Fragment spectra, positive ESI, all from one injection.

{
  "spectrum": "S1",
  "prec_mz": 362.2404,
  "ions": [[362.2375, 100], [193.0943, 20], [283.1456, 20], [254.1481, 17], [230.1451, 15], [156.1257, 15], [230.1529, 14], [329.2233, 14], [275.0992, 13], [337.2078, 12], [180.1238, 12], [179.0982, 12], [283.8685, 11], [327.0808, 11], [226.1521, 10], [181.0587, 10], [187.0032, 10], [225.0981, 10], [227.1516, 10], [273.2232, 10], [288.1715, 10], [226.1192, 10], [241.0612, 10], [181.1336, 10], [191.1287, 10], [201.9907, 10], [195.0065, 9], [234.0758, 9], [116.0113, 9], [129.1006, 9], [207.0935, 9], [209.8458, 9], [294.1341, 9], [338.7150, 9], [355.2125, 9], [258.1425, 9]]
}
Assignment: Best ion formula, uncertain: C18H33N3NaO3+. Another ion of the same compound would help confirm this. It comes off at 180 s.

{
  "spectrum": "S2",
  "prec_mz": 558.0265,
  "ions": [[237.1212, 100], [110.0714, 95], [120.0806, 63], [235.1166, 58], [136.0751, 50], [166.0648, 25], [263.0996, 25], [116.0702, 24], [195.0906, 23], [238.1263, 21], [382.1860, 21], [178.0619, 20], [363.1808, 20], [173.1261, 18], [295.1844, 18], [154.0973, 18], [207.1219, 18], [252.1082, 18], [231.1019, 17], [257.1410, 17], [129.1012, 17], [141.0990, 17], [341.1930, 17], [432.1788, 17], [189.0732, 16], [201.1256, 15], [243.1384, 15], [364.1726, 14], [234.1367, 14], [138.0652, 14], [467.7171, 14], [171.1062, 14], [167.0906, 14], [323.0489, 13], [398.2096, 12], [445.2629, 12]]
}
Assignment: Fragments with one fitting formula: 120.0806 C8H10N+, 116.0702 C5H10NO2+. Possible markers: 120.0806 (phenylalanine immonium). Formula: undetermined. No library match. It comes off at 232 s.

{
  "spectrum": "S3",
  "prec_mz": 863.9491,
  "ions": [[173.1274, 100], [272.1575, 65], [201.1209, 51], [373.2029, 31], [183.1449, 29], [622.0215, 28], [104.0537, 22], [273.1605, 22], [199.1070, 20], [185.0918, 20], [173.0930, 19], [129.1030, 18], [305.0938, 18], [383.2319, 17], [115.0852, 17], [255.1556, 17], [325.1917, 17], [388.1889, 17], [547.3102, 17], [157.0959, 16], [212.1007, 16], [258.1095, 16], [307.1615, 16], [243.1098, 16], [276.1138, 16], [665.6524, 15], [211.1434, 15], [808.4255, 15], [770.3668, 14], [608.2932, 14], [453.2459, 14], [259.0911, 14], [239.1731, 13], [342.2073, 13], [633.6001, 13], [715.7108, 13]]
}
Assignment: Fragments with one fitting formula: 129.1030 C6H13N2O+, 115.0852 C5H11N2O+. Formula: undetermined. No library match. It comes off at 257 s.

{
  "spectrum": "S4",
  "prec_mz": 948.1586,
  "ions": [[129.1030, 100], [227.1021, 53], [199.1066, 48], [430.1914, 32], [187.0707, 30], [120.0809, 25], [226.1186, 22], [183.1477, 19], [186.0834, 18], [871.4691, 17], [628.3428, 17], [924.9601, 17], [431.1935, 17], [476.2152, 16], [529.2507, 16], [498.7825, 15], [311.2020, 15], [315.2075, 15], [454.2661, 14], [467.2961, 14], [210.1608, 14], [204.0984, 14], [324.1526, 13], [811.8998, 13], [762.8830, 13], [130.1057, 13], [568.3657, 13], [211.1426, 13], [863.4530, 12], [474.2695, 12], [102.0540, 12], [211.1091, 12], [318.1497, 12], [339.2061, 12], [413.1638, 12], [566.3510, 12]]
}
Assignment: Fragments with one fitting formula: 129.1030 C6H13N2O+, 120.0809 C8H10N+, 102.0540 C4H8NO2+. Possible markers: 120.0809 (phenylalanine immonium). Formula: undetermined. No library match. It comes off at 282 s.

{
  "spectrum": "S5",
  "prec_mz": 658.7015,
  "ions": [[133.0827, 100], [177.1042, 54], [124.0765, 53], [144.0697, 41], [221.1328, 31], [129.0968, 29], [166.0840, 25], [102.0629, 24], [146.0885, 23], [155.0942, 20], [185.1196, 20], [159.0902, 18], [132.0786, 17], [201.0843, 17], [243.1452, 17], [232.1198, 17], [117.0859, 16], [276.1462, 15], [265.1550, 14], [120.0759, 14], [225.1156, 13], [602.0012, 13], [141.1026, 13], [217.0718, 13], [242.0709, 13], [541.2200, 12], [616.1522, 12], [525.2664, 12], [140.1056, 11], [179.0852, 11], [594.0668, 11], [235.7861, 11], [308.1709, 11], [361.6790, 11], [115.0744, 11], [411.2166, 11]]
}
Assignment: Fragments with one fitting formula: 124.0765 C7H10NO+. Formula: undetermined. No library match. It comes off at 341 s.

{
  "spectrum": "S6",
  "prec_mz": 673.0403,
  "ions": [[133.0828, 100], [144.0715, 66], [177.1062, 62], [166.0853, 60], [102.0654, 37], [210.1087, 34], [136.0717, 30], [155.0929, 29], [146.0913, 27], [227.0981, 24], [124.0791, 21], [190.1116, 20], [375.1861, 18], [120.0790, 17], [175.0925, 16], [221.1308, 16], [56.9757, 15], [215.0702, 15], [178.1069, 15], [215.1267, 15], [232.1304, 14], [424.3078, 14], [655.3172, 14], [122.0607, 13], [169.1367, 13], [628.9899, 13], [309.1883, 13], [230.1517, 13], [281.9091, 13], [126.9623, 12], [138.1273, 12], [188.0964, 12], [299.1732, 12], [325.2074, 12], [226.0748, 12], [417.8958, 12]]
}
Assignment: Fragments with one fitting formula: 138.1273 C9H16N+, 122.0607 C7H8NO+. Formula: undetermined. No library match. It comes off at 342 s.

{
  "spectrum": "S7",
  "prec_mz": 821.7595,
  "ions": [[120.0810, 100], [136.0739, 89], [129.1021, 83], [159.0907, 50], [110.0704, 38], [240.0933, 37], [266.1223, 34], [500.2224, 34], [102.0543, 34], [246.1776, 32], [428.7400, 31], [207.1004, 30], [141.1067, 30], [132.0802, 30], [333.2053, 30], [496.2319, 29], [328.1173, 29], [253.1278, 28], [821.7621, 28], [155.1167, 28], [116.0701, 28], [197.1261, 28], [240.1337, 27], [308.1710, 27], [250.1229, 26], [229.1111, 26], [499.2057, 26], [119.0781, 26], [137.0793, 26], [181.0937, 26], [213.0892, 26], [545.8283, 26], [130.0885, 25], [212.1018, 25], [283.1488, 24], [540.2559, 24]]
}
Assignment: Fragments with one fitting formula: 132.0802 C9H10N+, 120.0810 C8H10N+, 116.0701 C5H10NO2+, 102.0543 C4H8NO2+. Possible markers: 120.0810 (phenylalanine immonium). Formula: undetermined. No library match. It comes off at 388 s.

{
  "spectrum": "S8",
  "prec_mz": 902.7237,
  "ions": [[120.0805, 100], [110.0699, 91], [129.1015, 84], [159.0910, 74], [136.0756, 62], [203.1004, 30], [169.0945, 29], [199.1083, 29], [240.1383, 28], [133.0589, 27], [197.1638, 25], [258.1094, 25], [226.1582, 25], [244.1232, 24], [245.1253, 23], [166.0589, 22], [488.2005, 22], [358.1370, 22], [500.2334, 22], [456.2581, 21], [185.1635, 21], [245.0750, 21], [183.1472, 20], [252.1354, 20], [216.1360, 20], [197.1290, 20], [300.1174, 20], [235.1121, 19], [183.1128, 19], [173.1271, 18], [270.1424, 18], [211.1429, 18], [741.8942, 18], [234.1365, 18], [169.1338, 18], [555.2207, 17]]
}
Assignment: Fragments with one fitting formula: 120.0805 C8H10N+. Possible markers: 120.0805 (phenylalanine immonium). Formula: undetermined. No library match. It comes off at 408 s.

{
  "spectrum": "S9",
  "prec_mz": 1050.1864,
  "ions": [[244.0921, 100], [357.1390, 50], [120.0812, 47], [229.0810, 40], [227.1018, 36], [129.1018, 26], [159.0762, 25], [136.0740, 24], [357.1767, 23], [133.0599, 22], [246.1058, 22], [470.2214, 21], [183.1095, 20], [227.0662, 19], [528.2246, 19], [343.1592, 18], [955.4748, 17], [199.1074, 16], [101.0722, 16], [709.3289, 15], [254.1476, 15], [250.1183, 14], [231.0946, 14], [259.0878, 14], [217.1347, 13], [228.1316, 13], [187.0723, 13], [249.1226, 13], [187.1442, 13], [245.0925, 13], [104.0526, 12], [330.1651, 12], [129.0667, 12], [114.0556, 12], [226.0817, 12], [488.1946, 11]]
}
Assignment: Fragments with one fitting formula: 120.0812 C8H10N+, 114.0556 C5H8NO2+. Possible markers: 120.0812 (phenylalanine immonium). Formula: undetermined. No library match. It comes off at 421 s.

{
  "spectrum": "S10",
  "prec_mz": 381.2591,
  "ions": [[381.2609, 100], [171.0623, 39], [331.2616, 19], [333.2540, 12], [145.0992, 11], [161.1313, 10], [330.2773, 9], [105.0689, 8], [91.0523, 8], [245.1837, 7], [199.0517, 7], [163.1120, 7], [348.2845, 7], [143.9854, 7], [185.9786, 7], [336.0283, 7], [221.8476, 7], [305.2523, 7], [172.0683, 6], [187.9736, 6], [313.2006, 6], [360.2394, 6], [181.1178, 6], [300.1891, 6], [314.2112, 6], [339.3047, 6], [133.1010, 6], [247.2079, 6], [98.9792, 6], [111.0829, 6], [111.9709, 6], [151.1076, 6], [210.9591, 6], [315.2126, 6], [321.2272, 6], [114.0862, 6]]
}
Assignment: Precursor loses CH4S to 333.2540. Fragments with one fitting formula: 133.1010 C10H13+. Formula: undetermined. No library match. It comes off at 465 s.

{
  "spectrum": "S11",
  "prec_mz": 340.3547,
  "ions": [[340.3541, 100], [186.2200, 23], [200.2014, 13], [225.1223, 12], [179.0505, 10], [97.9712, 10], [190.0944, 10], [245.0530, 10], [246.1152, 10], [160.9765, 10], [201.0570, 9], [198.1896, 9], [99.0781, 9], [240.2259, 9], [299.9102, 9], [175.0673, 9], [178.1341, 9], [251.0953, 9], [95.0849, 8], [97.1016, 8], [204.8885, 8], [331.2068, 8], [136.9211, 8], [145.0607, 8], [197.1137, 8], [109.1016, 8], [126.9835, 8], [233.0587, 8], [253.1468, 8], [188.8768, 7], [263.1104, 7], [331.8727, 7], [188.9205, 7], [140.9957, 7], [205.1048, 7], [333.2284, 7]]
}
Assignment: Ion formula C22H46NO+; adduct and structure open. This scan alone may not settle the call. It comes off at 495 s.

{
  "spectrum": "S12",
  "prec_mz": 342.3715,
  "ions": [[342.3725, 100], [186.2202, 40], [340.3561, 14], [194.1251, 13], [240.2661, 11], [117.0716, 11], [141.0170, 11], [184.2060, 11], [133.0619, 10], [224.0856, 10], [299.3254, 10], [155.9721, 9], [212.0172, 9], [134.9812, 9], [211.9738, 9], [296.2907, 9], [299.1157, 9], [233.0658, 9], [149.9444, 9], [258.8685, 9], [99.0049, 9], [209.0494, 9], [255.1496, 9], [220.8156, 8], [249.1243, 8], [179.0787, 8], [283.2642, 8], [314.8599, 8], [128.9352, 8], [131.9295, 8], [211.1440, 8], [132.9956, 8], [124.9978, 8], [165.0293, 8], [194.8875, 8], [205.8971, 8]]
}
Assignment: Best ion formula, uncertain: C22H48NO+. It comes off at 541 s.

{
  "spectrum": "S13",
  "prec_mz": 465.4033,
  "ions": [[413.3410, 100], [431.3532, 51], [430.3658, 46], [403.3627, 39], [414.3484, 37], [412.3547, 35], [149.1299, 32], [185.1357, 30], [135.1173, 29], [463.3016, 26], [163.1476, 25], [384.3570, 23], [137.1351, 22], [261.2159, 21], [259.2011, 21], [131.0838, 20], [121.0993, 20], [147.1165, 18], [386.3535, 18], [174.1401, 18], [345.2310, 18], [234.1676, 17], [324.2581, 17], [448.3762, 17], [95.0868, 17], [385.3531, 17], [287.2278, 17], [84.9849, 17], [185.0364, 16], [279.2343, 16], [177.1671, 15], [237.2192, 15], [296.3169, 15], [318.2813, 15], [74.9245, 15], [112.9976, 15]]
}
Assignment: Precursor loses NH3 to 448.3762, H2O + NH3 to 430.3658. Fragments with one fitting formula: 163.1476 C12H19+, 147.1165 C11H15+, 135.1173 C10H15+. Ranked ion formulas (unconfirmed): C28H53N2O3+ 0.40. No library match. It comes off at 584 s.

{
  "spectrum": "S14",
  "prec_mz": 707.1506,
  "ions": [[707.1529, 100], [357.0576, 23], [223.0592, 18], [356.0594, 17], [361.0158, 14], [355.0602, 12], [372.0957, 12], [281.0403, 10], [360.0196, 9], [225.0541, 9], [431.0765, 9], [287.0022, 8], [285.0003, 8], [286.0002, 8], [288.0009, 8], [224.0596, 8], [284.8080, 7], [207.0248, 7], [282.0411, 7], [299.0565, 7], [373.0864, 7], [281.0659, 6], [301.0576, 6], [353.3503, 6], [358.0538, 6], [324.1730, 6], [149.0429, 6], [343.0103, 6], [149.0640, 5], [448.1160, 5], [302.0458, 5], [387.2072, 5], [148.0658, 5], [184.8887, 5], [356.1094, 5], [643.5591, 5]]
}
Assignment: Ranked ion formulas (unconfirmed): C40H28NaO11+ 0.10. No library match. It comes off at 818 s.

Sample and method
Species: Homo sapiens
MS platform: maXis
Preparation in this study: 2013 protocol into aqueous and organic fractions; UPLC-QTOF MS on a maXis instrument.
Sample: method: aqueous extract, maXis; material: gastrointestinal mucosal biopsy or stool
Title: Human dataset
Accession: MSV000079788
